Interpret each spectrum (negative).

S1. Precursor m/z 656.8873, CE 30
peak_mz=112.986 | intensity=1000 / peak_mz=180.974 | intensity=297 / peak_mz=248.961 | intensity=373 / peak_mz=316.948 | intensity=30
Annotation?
Likely inorganic or metal-containing ion. Confidence 0.80. Elutes at 0.9 min.

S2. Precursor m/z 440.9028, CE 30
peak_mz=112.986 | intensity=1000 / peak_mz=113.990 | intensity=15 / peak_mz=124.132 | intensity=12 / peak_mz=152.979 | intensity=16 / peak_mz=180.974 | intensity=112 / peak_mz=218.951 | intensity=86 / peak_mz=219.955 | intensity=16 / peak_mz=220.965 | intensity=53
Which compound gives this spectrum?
Likely inorganic or metal-containing ion. Confidence 0.65. Elutes at 0.9 min.

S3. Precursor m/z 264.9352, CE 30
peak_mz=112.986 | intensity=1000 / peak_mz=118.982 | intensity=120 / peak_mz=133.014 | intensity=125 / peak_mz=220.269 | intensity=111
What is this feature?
Likely inorganic or metal-containing ion. Confidence 0.65. Elutes at 0.9 min.

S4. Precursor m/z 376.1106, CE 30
peak_mz=55.079 | intensity=96 / peak_mz=59.014 | intensity=134 | assignment=C2H3O2- / peak_mz=61.989 | intensity=1000 / peak_mz=89.025 | intensity=431 | assignment=C3H5O3- / peak_mz=113.025 | intensity=116 | assignment=C5H5O3- / peak_mz=118.994 | intensity=115 / peak_mz=119.035 | intensity=169 | assignment=C4H7O4- / peak_mz=161.046 | intensity=187 | assignment=C6H9O5- / peak_mz=179.057 | intensity=335 | assignment=C6H11O6- / peak_mz=221.069 | intensity=236 / peak_mz=263.846 | intensity=103 / peak_mz=341.109 | intensity=271
Annotation?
Best ion formula, uncertain: C11H22NO13-. Confidence 0.61. Elutes at 0.8 min.

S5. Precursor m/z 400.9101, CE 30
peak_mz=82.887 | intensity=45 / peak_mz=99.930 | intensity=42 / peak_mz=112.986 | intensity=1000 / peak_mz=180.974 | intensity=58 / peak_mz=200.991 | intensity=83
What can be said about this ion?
Likely inorganic or metal-containing ion. Confidence 0.65. Elutes at 0.9 min.

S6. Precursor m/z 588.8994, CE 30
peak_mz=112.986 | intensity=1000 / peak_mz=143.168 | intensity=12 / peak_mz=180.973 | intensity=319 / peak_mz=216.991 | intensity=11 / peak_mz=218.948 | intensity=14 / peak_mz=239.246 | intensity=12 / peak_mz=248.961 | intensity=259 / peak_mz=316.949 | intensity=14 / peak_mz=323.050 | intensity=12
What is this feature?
Likely inorganic or metal-containing ion. Confidence 0.80. Elutes at 0.9 min.

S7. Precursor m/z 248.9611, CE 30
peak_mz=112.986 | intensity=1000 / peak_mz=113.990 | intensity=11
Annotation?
Likely salt cluster ion: C4O4F6Na-. Confidence 0.97. Elutes at 0.9 min.

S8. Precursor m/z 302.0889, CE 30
peak_mz=59.014 | intensity=89 | assignment=C2H3O2- / peak_mz=79.956 | intensity=79 / peak_mz=89.025 | intensity=139 | assignment=C3H5O3- / peak_mz=98.950 | intensity=104 / peak_mz=122.025 | intensity=1000 | assignment=C6H4NO2-
Annotation?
Ion C12H16NO8-, likely [M-H]- of C12H17NO8; structure open. Confidence 0.74. Elutes at 0.8 min.
Ranked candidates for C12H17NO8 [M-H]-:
- 42% Gynocardin, N#CC1C(OC2OC(CO)C(O)C(O)C2O)=CC(O)C1O
- 5% OCC1OC(OCc2ccc(C=NO)o2)C(O)C(O)C1O
- 53% something else

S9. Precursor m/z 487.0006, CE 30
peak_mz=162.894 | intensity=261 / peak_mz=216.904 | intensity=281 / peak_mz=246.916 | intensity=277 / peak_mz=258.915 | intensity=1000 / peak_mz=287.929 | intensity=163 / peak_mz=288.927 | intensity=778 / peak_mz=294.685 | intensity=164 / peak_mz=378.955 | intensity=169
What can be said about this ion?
Likely inorganic or metal-containing ion. Confidence 0.65. Elutes at 0.8 min.

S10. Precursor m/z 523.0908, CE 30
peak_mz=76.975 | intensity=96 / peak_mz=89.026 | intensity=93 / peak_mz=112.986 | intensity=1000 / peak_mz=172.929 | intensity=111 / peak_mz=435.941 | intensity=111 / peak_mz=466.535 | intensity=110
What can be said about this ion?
Likely inorganic or metal-containing ion. Confidence 0.65. Elutes at 0.8 min.

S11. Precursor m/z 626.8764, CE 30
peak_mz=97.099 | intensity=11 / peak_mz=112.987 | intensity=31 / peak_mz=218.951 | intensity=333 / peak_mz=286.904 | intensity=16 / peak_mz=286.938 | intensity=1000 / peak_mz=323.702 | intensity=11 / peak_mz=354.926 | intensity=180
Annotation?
Likely inorganic or metal-containing ion. Confidence 0.80. Elutes at 0.9 min.

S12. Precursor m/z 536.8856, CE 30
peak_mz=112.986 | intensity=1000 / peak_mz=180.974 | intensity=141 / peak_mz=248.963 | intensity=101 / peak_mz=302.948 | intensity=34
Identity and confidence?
Likely inorganic or metal-containing ion. Confidence 0.80. Elutes at 0.9 min.

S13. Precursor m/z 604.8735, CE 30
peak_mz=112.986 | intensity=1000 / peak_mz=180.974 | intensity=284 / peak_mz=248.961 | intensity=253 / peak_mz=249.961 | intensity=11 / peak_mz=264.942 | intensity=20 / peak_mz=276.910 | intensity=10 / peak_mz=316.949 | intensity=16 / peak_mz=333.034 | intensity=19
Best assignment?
Likely inorganic or metal-containing ion. Confidence 0.80. Elutes at 0.9 min.

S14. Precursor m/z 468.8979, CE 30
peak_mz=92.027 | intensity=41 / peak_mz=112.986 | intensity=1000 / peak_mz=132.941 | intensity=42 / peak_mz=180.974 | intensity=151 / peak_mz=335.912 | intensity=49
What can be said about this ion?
Likely inorganic or metal-containing ion. Confidence 0.65. Elutes at 0.9 min.

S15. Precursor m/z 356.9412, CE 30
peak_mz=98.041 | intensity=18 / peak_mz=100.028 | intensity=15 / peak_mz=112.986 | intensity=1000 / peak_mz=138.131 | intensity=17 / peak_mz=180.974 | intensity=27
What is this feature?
Likely inorganic or metal-containing ion. Confidence 0.65. Elutes at 0.8 min.

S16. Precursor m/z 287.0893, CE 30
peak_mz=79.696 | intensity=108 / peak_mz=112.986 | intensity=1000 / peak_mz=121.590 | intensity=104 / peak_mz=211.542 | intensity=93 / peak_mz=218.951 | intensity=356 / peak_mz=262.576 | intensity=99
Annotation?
The ion is C11H15N2O7-. A better scan would help confirm this. Much of the strong signal is not assigned to this ion. The spectrum may be mixed. Elutes at 0.9 min.

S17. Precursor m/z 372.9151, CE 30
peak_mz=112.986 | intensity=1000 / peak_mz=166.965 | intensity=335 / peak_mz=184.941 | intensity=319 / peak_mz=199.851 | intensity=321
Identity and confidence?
Likely inorganic or metal-containing ion. Confidence 0.65. Elutes at 1.0 min.

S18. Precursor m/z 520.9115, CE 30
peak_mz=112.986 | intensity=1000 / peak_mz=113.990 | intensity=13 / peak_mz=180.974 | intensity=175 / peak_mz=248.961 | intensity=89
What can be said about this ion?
Likely inorganic or metal-containing ion. Confidence 0.80. Elutes at 0.8 min.

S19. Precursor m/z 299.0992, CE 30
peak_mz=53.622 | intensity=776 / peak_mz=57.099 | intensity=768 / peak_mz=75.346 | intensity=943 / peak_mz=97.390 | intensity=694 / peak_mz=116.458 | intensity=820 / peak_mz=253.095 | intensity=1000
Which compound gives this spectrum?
The ion is C10H19O10-. A better scan would help confirm this. Much of the strong signal is not assigned to this ion. Elutes at 0.8 min.

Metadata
Mass spectrometer: Thermo Orbitrap Exploris 120
Run details: method: negative ion mode; material: sterilized milk culture; strain: isolate DR1; treatment: thermophilic isolate inoculated, 55 C for 48 hours; group: thermophile; chromatography: Reversed phase; ACQUITY UPLC HSS T3 (150 x 2.1mm,1.8um)
Dataset: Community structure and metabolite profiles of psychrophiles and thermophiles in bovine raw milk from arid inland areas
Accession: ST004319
